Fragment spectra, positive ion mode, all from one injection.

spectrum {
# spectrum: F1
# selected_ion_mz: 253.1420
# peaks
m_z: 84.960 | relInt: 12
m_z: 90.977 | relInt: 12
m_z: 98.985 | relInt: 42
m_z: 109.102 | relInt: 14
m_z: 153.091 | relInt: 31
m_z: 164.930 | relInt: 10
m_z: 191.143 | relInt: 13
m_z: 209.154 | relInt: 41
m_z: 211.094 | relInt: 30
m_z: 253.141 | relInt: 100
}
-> Small ions: 109.102 C8H13+. Formula: undetermined. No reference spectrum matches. tR 61 s.

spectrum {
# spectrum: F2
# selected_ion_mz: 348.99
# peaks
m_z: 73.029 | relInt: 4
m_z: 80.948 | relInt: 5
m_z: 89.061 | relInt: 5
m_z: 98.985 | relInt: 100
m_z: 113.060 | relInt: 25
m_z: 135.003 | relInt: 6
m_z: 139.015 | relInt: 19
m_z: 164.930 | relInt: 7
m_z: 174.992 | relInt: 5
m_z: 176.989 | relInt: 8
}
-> Small ions: 113.060 C6H9O2+, 89.061 C4H9O2+. Formula: undetermined. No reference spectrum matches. tR 61 s.

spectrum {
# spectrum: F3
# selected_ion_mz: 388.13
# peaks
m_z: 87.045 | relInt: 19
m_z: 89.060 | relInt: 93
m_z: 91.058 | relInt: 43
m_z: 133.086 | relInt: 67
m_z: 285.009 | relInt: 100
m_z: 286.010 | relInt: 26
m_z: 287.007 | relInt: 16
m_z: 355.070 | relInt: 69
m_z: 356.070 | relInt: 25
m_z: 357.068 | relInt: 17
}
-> Small ions: 89.060 C4H9O2+, 87.045 C4H7O2+. Commonly read as 89.060 (polyethylene glycol unit), though other structures fit. Formula: undetermined. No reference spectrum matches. tR 64 s.

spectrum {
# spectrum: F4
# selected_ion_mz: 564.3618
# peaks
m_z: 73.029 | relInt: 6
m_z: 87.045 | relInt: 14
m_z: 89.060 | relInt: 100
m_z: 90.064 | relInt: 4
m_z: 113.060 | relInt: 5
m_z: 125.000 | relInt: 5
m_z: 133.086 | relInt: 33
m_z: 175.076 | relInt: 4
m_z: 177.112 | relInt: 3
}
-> Small ions: 89.060 C4H9O2+, 87.045 C4H7O2+, 73.029 C3H5O2+. Commonly read as 89.060 (polyethylene glycol unit), though other structures fit. Formula: undetermined. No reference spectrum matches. tR 64 s.

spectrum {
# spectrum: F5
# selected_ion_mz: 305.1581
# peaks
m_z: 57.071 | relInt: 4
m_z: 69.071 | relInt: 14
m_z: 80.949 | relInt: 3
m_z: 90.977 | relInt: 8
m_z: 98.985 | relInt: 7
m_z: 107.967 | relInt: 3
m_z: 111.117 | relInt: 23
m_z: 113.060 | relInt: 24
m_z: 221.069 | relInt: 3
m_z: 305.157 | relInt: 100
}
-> Small ions: 113.060 C6H9O2+, 111.117 C8H15+, 69.071 C5H9+. Formula: undetermined. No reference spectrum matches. tR 64 s.

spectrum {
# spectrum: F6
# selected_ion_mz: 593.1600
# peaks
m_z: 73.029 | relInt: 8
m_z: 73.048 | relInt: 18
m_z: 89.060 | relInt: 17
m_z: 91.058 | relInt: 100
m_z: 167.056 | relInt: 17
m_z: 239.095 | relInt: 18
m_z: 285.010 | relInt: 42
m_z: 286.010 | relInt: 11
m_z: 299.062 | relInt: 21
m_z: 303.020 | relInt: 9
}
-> Small ions: 89.060 C4H9O2+, 73.029 C3H5O2+. Commonly read as 89.060 (polyethylene glycol unit), though other structures fit. Formula: undetermined. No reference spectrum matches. tR 69 s.

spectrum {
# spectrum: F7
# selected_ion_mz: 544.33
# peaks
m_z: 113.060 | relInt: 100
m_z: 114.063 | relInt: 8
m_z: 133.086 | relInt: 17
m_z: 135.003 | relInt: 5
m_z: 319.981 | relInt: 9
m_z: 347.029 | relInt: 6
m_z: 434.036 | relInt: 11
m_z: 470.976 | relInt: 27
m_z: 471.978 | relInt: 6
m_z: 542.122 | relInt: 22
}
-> Small ions: 113.060 C6H9O2+. Formula: undetermined. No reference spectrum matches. tR 69 s.

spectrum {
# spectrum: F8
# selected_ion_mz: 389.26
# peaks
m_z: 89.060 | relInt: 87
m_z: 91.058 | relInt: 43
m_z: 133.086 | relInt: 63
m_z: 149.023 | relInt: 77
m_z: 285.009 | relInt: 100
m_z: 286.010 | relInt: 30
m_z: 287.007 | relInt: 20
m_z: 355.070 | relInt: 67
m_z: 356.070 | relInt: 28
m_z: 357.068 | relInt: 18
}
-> Small ions: 89.060 C4H9O2+. Commonly read as 89.060 (polyethylene glycol unit), though other structures fit. Formula: undetermined. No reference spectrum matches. tR 69 s.

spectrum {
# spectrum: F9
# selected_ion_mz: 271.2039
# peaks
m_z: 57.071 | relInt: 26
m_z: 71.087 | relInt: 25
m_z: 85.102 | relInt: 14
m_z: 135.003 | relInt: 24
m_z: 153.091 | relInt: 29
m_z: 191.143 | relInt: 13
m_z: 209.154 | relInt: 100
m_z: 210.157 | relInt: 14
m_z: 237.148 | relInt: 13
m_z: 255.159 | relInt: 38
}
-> Small ions: 85.102 C6H13+. Formula: undetermined. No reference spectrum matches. tR 70 s.

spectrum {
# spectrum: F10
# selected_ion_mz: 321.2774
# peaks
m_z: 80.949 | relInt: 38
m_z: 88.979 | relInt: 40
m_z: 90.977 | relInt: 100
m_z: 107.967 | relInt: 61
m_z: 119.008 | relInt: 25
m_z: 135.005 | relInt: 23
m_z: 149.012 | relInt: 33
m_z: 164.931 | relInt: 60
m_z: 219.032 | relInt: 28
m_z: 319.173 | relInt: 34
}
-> Formula: undetermined. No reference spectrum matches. tR 70 s.

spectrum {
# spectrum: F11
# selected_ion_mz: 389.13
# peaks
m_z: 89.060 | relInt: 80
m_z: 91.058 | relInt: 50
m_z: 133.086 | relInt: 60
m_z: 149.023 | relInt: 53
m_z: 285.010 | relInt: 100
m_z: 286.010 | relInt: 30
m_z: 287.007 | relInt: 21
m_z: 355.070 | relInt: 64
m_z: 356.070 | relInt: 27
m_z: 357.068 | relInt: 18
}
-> Small ions: 89.060 C4H9O2+. Commonly read as 89.060 (polyethylene glycol unit), though other structures fit. Formula: undetermined. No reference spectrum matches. tR 72 s.

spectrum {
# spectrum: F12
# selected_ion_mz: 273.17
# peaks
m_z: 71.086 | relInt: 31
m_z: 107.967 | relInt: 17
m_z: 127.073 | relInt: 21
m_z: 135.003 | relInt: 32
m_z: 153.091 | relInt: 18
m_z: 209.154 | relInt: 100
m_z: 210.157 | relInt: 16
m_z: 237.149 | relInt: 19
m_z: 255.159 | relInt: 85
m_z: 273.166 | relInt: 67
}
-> Small ions: 71.086 C5H11+. Formula: undetermined. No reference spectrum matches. tR 72 s.

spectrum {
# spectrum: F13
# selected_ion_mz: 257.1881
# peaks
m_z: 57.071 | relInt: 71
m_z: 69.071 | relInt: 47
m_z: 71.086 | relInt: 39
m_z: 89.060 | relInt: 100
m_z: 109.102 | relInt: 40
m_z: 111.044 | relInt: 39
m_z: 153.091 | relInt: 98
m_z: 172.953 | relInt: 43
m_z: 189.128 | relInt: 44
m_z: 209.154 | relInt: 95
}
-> Small ions: 89.060 C4H9O2+, 69.071 C5H9+, 57.071 C4H9+. Commonly read as 89.060 (polyethylene glycol unit), though other structures fit. Formula: undetermined. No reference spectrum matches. tR 78 s.

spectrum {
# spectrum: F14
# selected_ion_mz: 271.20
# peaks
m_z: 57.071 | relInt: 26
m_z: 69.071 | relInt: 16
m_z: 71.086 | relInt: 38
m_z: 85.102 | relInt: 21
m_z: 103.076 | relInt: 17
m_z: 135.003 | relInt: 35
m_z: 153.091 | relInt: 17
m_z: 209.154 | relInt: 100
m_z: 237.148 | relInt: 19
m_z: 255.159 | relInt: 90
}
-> Small ions: 85.102 C6H13+, 71.086 C5H11+, 57.071 C4H9+. Formula: undetermined. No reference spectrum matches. tR 83 s.

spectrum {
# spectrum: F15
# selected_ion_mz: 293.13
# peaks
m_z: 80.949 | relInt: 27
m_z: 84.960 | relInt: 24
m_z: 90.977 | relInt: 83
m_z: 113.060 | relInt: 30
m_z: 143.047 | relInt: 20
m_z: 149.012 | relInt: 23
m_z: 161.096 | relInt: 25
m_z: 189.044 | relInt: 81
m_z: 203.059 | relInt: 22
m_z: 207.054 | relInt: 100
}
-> Small ions: 113.060 C6H9O2+. Formula: undetermined. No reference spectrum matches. tR 83 s.

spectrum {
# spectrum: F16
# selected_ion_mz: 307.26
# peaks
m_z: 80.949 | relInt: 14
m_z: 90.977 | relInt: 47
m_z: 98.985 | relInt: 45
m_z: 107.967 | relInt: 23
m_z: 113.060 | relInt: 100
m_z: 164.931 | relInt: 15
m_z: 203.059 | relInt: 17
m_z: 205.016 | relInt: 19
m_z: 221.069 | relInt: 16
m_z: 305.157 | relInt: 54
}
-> Formula: undetermined. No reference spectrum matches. tR 83 s.

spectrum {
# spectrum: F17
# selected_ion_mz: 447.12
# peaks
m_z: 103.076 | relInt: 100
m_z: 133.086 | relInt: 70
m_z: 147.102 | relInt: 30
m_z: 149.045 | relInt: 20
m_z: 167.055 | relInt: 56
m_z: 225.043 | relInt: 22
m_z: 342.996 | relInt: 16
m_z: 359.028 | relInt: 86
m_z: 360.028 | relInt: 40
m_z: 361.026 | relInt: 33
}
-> Small ions: 103.076 C5H11O2+. Formula: undetermined. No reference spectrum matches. tR 84 s.

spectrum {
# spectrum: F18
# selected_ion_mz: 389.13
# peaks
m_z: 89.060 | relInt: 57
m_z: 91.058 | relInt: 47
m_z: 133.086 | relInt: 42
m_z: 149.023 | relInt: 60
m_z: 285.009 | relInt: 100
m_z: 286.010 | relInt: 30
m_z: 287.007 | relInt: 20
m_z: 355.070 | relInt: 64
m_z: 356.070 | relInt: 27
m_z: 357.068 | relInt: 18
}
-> Small ions: 89.060 C4H9O2+. Commonly read as 89.060 (polyethylene glycol unit), though other structures fit. Formula: undetermined. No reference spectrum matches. tR 92 s.

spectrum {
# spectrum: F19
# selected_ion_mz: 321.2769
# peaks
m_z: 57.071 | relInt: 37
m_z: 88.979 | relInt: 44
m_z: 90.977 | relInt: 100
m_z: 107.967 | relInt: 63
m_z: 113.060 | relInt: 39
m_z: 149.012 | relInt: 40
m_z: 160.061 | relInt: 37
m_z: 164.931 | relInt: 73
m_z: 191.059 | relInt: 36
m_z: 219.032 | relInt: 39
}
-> Small ions: 113.060 C6H9O2+, 57.071 C4H9+. Formula: undetermined. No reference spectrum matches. tR 93 s.

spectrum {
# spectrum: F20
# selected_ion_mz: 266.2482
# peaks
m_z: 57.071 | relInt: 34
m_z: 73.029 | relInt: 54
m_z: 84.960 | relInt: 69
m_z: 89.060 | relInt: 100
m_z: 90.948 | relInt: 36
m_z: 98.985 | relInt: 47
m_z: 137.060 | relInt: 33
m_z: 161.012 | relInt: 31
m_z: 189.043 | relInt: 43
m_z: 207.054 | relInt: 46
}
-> Small ions: 57.071 C4H9+. Formula: undetermined. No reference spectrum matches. tR 93 s.

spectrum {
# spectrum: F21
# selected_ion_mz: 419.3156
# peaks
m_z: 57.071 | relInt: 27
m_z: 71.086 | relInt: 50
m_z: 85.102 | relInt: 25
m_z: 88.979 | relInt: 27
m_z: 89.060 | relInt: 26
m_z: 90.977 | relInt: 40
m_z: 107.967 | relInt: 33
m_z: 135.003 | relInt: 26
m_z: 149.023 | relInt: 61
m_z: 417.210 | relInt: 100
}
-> Small ions: 89.060 C4H9O2+, 71.086 C5H11+, 57.071 C4H9+. Commonly read as 89.060 (polyethylene glycol unit), though other structures fit. Formula: undetermined. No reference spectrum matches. tR 95 s.

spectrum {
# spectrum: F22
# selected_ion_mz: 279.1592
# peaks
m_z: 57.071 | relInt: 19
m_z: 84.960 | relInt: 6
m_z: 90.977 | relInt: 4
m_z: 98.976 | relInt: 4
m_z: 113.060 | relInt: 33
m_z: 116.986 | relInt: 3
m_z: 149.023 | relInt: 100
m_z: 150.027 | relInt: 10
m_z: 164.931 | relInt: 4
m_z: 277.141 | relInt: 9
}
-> Small ions: 113.060 C6H9O2+, 57.071 C4H9+. Formula: undetermined. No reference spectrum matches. tR 98 s.

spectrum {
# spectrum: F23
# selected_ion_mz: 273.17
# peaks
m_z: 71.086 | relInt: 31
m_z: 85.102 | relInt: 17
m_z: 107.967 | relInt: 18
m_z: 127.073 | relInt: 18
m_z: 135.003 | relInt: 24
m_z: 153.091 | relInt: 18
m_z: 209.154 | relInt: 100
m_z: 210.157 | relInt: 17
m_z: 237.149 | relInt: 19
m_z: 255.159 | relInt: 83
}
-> Small ions: 85.102 C6H13+, 71.086 C5H11+. Formula: undetermined. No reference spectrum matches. tR 100 s.

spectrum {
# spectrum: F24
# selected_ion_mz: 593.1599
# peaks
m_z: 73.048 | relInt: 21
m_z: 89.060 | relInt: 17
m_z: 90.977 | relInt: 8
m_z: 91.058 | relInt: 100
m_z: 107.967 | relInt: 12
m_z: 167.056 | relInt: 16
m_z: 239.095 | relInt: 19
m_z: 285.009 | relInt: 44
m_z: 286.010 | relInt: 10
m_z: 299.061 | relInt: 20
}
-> Small ions: 89.060 C4H9O2+. Commonly read as 89.060 (polyethylene glycol unit), though other structures fit. Formula: undetermined. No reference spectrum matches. tR 104 s.

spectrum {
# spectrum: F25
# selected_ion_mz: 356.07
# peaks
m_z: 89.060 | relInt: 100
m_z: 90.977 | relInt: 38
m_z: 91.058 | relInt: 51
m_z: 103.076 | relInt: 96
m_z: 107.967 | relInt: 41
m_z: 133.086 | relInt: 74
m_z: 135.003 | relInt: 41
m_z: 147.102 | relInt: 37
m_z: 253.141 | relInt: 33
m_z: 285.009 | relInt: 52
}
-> Small ions: 103.076 C5H11O2+, 89.060 C4H9O2+. Commonly read as 89.060 (polyethylene glycol unit), though other structures fit. Formula: undetermined. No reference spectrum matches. tR 105 s.

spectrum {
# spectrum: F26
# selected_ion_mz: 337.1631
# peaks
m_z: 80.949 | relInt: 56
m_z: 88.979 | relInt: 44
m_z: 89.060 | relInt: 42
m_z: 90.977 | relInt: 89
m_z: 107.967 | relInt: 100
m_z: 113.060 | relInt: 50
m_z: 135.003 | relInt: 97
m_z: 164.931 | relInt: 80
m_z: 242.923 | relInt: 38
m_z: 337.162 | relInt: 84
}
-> Small ions: 113.060 C6H9O2+, 89.060 C4H9O2+. Commonly read as 89.060 (polyethylene glycol unit), though other structures fit. Formula: undetermined. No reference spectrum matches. tR 107 s.

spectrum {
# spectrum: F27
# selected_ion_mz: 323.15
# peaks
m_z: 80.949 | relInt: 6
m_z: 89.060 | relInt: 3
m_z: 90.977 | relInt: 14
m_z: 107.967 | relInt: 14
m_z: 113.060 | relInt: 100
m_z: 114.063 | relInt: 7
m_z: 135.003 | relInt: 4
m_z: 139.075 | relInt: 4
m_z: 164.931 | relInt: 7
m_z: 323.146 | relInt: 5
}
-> Small ions: 113.060 C6H9O2+. Formula: undetermined. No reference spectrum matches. tR 108 s.

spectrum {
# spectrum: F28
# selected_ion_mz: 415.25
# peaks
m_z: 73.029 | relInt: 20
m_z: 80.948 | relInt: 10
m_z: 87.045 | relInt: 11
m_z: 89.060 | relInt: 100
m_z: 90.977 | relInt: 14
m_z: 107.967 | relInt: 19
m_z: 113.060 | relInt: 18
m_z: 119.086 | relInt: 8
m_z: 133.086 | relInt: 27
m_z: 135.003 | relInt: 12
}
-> Small ions: 113.060 C6H9O2+, 89.060 C4H9O2+, 73.029 C3H5O2+. Commonly read as 89.060 (polyethylene glycol unit), though other structures fit. Formula: undetermined. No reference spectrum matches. tR 109 s.

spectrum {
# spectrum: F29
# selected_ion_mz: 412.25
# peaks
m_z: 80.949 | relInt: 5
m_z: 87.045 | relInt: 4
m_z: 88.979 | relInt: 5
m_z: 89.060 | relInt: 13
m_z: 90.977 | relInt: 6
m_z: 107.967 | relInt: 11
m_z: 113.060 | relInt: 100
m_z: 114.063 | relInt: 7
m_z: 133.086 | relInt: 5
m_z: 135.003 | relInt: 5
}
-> Small ions: 113.060 C6H9O2+, 89.060 C4H9O2+. Formula: undetermined. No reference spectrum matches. tR 110 s.

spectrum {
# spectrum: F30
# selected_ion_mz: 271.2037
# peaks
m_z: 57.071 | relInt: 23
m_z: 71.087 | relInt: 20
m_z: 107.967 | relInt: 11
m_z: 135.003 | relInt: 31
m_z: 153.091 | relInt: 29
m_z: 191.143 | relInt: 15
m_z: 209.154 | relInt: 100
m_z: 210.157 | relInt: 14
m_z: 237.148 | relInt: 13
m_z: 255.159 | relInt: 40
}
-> Formula: undetermined. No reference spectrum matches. tR 110 s.

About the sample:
Organism: Theonella swinhoei
Instrument: Q Exactive
Preparation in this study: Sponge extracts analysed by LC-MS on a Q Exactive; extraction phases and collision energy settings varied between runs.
Dataset: Theonella swinhoei (white chemotype)
Accession: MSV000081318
